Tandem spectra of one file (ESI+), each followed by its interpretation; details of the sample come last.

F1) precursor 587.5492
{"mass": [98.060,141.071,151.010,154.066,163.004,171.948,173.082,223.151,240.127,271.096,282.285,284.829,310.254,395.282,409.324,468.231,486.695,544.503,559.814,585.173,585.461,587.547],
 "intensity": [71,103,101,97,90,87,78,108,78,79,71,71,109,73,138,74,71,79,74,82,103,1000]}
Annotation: Ion formula probably C36H72N2NaO2+. Another ion of the same compound would help confirm this. Observed at 646 s.

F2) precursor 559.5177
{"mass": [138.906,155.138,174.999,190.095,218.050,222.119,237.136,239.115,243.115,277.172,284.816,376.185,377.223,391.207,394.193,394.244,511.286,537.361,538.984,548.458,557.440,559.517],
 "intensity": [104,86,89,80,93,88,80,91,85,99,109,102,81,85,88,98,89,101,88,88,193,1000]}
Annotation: Ion formula probably C34H68N2NaO2+. Another ion of the same compound would help confirm this. Observed at 641 s.

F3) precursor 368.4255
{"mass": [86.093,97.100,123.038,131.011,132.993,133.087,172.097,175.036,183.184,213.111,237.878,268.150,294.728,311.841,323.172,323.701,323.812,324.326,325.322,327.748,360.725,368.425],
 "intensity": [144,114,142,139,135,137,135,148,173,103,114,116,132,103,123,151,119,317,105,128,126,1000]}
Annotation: Ion formula probably C25H54N+. This scan alone may not settle the call. Some main peaks are unassigned, so the spectrum may be mixed. Observed at 728 s.

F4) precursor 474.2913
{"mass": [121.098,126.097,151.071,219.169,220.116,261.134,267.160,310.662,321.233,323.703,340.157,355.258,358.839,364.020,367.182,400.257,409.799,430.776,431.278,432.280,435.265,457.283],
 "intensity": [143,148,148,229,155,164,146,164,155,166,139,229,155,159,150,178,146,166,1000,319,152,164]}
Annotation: Unknown. Observed at 310 s.

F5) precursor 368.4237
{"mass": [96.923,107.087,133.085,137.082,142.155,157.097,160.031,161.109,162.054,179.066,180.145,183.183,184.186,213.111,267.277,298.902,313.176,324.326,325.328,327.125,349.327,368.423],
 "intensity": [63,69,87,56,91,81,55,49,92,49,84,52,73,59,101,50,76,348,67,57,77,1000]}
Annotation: Ion formula probably C25H54N+. This scan alone may not settle the call. Observed at 707 s.

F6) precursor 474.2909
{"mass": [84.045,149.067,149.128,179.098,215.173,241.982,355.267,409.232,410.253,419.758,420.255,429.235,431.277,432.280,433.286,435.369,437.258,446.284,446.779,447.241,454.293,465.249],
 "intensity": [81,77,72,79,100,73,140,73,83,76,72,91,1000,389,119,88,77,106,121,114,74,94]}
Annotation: Low-mass fragments fit 149.128 C6H17N2O2+, 84.045 C4H6NO+. Observed at 318 s.

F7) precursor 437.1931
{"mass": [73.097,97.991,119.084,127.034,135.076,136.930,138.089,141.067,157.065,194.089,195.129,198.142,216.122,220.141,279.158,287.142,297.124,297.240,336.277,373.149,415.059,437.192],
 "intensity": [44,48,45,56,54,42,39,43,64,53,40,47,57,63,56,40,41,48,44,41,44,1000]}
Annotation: Ion formula probably C24H30NaO6+. This scan alone may not settle the call. Observed at 370 s.

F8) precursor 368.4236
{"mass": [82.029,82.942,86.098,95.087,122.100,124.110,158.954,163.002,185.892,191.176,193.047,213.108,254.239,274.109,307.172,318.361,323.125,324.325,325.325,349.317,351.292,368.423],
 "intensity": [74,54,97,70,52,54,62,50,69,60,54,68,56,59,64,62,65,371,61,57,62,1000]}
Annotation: Ion formula probably C25H54N+. This scan alone may not settle the call. Observed at 701 s.

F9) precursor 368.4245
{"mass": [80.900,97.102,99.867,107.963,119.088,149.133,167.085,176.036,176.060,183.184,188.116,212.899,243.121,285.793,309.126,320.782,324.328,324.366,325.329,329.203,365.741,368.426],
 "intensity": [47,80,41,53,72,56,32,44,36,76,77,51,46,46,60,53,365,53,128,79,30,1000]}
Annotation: Ion formula probably C25H54N+. This scan alone may not settle the call. Observed at 663 s.

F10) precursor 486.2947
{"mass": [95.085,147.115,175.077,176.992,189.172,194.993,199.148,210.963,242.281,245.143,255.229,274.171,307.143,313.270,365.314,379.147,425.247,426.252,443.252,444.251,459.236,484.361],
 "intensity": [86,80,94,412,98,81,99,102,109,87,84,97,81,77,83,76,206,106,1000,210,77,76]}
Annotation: Likely the lipid LPE O-18:2 (C23H46NO6P, [M+Na]+). Observed at 428 s.
Fragment ions: 95.085: C7H11+; 176.992: C3H7NaO5P+; 199.148: C15H19+; 443.252: C21H41NaO6P+ (C2H5N lost)

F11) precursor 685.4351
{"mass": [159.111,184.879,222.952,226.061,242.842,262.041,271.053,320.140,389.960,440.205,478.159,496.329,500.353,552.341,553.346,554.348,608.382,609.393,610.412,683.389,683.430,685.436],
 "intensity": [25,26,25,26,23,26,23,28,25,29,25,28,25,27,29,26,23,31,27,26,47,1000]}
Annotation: The ion is C42H63NaO4P+. Another ion of the same compound would help confirm this. Observed at 589 s.

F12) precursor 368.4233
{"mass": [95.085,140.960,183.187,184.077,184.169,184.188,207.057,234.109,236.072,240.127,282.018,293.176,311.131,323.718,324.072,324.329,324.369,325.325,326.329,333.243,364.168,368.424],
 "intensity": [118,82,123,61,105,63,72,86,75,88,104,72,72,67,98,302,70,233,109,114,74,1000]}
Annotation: Ion formula probably C25H54N+. This scan alone may not settle the call. Observed at 585 s.

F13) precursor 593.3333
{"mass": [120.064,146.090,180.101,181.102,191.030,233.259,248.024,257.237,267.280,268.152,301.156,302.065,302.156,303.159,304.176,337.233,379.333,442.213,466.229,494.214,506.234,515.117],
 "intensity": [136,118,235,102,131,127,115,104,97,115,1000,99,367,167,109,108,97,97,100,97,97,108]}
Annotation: Ion formula probably C33H45N4O6+. This scan alone may not settle the call. Observed at 444 s.
Candidates for C33H44N4O6 [M+H]+, with the chance of each: Urobilinogen, CCC1=C(C)C(Cc2[nH]c(Cc3[nH]c(CC4NC(=O)C(C)=C4CC)c(C)c3CCC(=O)O)c(CCC(=O)O)c2C)NC1=O (24%); CCC1=C(C)C(Cc2[nH]c(Cc3[nH]c(C=C4NC(=O)C(C)C4CC)c(C)c3CCC(O)O)c(CCC(=O)O)c2C)=NC1=O (3%); CCC1=C(C)C(Cc2[nH]c(Cc3[nH]c(C=C4NC(O)C(C)C4CC)c(C)c3CCC(=O)O)c(CCC(=O)O)c2C)=NC1=O (3%); none of these (70%)
Fragment ions: 180.101: C10H14NO2+; 181.102: C14H13+; 191.030: C5H7N2O6+; 267.280: C17H35N2+; 268.152: C12H20N4O3+•; 301.156: C17H21N2O3+; 304.176: C14H26NO6+; 337.233: C15H33N2O6+

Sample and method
Source: Mus musculus
Acquired on: maXis
Sample metadata: extract: methanol-water (1:1); health: healthy; sex: female; genotype: specific pathogen free; method: extraction methanol-water (1:1); C18 positive ESI
Study: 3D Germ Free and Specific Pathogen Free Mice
